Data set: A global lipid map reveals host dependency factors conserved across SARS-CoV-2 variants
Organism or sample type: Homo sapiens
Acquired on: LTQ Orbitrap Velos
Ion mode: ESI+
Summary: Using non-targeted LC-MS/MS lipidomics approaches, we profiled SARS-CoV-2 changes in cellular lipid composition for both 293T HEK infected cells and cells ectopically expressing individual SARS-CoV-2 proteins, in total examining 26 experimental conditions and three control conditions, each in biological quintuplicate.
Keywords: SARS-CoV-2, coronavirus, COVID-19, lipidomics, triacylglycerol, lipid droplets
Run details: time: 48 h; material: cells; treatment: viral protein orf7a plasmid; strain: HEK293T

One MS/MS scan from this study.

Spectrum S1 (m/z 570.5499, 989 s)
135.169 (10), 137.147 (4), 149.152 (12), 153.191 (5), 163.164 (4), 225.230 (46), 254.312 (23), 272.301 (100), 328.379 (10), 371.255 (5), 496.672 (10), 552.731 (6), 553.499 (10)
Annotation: Tentative composition C35H72NO4+. This scan alone may not settle the call. Much of the strong signal is not assigned to this ion.
